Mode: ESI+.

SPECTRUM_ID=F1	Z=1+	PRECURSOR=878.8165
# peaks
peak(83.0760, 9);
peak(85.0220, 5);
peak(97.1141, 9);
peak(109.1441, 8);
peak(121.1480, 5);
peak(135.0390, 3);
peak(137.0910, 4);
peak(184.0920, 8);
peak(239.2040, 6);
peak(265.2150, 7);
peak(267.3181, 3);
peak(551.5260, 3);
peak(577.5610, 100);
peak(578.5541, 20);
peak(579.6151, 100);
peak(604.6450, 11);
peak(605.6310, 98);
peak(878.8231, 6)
Ion formula probably C55H108NO6+. Observed at 45.3 min.

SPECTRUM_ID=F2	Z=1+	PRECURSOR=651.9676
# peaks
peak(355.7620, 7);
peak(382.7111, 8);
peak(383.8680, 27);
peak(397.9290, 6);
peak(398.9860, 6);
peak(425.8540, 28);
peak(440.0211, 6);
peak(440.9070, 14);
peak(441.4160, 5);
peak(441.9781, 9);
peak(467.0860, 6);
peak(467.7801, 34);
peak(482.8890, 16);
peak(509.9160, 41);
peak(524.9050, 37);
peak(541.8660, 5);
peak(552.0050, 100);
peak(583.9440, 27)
Reads as inorganic or metal-containing ion. (p = 0.65). Observed at 45.3 min.

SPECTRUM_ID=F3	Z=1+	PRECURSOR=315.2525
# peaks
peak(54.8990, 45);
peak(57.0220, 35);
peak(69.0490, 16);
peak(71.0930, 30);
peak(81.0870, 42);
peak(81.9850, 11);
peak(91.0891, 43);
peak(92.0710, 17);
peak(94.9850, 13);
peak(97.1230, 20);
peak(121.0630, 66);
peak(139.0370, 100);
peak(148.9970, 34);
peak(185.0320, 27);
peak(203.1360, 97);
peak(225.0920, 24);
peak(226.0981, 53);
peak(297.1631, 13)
Ion formula probably C18H35O4+. A better scan would help confirm this. Some main peaks are unassigned, so the spectrum may be mixed. Observed at 45.3 min.

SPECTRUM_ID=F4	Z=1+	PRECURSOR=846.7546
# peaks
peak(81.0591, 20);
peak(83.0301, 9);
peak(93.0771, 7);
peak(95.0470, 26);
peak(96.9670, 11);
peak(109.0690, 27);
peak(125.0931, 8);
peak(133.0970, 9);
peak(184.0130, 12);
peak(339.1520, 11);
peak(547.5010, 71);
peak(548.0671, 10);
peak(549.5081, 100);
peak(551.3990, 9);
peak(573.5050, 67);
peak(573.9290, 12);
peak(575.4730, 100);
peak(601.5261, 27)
Ion formula probably C53H100NO6+. Observed at 45.3 min.

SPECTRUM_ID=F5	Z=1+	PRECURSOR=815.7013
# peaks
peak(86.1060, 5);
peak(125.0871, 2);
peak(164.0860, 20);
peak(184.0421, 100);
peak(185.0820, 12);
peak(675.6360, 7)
Ion formula probably C47H96N2O6P+. A better scan would help confirm this. Observed at 45.3 min.

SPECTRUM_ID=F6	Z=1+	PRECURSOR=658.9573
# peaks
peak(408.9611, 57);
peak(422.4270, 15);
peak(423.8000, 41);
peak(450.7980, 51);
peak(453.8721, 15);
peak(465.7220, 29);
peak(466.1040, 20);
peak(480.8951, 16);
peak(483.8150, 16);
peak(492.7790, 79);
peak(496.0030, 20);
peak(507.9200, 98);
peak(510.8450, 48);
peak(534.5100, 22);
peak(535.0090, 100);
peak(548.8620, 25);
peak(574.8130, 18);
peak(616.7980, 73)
Reads as inorganic or metal-containing ion. (p = 0.65). Observed at 45.3 min.

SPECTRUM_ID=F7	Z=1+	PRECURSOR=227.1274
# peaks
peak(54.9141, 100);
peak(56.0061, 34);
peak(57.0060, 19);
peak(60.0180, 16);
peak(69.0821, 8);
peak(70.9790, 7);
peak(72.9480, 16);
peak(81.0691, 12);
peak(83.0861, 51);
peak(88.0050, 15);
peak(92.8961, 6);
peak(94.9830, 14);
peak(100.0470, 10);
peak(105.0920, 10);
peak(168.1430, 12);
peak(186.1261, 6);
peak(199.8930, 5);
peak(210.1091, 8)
Ion formula probably C12H19O4+. A better scan would help confirm this. Some main peaks are unassigned, so the spectrum may be mixed. Observed at 45.3 min.

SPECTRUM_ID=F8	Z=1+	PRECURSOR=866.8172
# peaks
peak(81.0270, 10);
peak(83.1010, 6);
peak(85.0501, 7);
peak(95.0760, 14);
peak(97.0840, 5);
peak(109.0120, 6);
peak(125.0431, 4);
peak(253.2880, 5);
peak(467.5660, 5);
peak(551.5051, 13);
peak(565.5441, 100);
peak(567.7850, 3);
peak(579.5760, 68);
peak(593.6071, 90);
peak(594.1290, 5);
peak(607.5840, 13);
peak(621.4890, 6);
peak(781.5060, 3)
Composition C54H108NO6+; not identified further. Observed at 45.3 min.

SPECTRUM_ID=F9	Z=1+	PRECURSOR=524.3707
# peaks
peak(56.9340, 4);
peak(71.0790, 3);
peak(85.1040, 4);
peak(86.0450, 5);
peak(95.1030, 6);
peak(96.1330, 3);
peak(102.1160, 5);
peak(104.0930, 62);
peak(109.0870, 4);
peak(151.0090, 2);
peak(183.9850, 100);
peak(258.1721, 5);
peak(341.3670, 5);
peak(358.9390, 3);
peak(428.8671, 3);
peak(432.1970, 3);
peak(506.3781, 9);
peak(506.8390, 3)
Ion formula probably C26H55NO7P+. A better scan would help confirm this. Observed at 45.3 min.

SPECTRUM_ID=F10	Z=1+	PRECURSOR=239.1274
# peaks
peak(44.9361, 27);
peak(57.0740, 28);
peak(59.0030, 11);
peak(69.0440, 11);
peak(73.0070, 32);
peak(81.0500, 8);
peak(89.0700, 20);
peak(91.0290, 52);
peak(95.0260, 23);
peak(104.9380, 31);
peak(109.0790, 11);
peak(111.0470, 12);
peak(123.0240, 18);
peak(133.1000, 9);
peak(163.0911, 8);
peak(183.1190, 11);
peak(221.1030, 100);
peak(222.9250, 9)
No confident match or formula. Observed at 45.4 min.

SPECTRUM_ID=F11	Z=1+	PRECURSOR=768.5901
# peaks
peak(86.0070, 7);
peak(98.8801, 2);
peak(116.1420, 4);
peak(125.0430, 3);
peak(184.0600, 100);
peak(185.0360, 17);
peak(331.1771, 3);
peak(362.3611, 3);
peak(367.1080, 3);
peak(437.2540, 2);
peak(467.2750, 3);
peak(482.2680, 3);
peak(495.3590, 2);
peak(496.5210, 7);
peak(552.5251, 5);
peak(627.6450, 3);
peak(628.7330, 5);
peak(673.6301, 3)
Likely the lipid PC 36:2 (C44H84NO8P, [M+H-H2O]+). (p = 0.74). Observed at 45.4 min.
Peak formulas, by exact mass: 184.0600 C8H10NO4+ | 185.0360 C8H10O3P+

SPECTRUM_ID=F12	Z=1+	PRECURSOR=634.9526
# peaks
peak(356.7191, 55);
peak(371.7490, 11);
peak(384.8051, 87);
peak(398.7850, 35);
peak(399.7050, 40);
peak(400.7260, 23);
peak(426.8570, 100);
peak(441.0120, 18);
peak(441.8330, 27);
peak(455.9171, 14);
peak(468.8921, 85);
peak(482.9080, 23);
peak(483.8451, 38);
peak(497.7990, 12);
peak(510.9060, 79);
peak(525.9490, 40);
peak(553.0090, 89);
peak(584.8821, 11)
Reads as inorganic or metal-containing ion. (p = 0.65). Observed at 45.4 min.

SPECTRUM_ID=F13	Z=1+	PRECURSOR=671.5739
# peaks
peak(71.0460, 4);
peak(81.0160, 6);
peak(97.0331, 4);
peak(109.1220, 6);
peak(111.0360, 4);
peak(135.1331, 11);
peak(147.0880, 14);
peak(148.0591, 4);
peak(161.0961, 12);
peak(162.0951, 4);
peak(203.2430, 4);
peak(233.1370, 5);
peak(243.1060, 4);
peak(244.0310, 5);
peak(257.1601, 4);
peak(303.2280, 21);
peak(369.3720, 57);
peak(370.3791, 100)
Likely the lipid CE 18:2 (C45H76O2, [M+Na]+). This ion alone may not settle the call. (p = 0.76). Observed at 45.4 min.
Peak formulas, by exact mass: 161.0961 C11H13O+ | 303.2280 C18H32NaO2+ | 369.3720 C24H49O2+

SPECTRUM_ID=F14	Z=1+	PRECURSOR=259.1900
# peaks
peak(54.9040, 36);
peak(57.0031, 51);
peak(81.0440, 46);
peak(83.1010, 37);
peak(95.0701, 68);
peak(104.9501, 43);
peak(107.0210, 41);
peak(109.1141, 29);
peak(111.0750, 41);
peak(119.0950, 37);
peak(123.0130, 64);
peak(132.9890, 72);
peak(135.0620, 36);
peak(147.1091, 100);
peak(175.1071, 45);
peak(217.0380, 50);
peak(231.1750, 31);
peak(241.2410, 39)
Not annotated. Observed at 45.4 min.

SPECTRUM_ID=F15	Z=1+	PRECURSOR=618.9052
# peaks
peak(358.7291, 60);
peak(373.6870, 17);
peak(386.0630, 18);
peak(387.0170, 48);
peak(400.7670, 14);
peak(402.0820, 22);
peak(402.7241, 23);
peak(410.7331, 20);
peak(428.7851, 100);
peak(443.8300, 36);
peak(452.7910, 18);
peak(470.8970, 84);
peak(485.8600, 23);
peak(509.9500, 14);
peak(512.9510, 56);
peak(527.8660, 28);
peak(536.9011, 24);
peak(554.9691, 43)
Reads as inorganic or metal-containing ion. (p = 0.65). Observed at 45.4 min.

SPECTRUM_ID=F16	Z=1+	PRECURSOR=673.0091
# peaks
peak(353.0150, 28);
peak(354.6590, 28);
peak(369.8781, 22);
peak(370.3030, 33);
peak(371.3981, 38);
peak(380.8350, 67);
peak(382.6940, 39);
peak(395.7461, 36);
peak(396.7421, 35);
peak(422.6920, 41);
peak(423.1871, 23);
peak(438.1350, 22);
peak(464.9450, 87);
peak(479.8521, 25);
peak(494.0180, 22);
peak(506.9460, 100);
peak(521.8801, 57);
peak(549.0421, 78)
Reads as inorganic or metal-containing ion. (p = 0.65). Observed at 45.4 min.

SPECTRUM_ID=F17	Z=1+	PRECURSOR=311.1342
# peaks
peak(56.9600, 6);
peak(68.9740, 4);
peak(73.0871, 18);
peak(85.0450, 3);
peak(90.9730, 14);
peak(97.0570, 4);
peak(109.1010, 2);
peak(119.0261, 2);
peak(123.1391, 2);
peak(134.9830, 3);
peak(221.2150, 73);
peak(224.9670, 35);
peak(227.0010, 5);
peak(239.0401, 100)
Reads as siloxane background ion. A better scan would help confirm this. (p = 0.93). Observed at 45.4 min.

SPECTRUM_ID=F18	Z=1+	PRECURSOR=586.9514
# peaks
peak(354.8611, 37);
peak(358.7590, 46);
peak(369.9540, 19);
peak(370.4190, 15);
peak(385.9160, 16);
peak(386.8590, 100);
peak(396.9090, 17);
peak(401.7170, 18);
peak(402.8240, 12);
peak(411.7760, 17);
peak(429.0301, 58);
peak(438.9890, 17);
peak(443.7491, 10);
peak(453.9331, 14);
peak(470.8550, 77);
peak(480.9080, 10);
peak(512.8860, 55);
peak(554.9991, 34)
Reads as inorganic or metal-containing ion. (p = 0.65). Observed at 45.4 min.

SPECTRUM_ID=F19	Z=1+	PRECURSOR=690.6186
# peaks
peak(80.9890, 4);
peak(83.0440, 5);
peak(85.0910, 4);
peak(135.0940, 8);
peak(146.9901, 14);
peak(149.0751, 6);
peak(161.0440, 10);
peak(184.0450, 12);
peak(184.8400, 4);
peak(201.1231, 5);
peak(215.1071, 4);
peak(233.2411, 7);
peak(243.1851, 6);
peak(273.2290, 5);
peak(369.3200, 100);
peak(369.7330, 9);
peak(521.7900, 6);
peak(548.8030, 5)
Ion formula probably C47H80NO2+. A better scan would help confirm this. Some main peaks are unassigned, so the spectrum may be mixed. Observed at 45.4 min.

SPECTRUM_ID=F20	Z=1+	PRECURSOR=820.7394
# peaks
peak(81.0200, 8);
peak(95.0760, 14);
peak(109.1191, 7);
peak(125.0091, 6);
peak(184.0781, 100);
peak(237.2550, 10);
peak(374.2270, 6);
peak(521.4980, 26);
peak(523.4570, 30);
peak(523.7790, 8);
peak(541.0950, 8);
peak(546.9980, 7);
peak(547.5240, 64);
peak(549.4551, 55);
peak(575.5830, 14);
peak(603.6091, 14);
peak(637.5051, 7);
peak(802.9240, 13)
Ion formula probably C51H98NO6+. A better scan would help confirm this. Some main peaks are unassigned, so the spectrum may be mixed. Observed at 45.4 min.

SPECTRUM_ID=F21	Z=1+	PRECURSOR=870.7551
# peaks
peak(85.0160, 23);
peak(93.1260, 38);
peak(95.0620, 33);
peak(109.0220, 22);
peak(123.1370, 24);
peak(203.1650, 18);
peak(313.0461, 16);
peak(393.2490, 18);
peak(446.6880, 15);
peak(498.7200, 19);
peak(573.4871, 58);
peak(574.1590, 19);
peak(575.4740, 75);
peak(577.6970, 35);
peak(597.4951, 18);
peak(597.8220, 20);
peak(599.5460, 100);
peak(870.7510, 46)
Composition C55H100NO6+; not identified further. Observed at 45.4 min.

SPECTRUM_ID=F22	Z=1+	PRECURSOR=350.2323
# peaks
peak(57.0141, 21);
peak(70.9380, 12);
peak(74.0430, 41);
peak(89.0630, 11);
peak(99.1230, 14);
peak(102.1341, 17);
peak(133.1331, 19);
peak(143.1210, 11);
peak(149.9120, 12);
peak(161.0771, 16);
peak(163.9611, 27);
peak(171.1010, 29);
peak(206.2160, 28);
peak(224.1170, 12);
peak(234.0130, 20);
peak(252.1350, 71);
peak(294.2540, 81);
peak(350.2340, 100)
No annotation. Observed at 45.4 min.

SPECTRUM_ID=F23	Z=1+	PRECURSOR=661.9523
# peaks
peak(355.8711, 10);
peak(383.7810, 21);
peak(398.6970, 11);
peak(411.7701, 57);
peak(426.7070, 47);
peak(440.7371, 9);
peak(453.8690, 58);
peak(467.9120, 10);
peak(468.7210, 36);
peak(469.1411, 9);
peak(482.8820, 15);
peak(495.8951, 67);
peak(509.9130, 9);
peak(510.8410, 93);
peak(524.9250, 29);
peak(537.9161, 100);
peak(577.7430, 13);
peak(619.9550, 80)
Reads as inorganic or metal-containing ion. (p = 0.65). Observed at 45.4 min.

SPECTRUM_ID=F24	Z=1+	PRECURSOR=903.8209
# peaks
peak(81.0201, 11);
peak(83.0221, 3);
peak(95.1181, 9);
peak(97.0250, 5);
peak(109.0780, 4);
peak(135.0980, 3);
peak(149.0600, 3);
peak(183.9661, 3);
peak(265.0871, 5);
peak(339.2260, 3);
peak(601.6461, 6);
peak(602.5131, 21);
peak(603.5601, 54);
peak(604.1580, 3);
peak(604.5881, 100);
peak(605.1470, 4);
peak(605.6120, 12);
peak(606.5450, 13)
Ion formula probably C57H108NO6+. What was isolated is the M+1 isotope of that ion. Observed at 45.4 min.

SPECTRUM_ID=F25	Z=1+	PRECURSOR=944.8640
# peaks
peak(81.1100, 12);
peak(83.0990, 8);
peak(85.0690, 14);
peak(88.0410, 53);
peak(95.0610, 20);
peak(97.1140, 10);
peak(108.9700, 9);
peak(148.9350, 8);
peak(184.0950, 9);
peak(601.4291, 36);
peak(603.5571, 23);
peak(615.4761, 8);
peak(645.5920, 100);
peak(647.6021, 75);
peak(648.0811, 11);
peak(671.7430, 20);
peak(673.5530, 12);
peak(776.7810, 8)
Ion formula probably C60H114NO6+. Observed at 45.4 min.

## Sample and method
Sample origin: Homo sapiens
MS platform: Orbitrap Eclipse
Material: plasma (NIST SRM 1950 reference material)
Method: MS/MS in quadrupole linear ion trap
Study: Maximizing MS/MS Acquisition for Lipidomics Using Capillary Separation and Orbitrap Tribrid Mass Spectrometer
Keywords: lipidomics, nanoLC, tribrid instrument
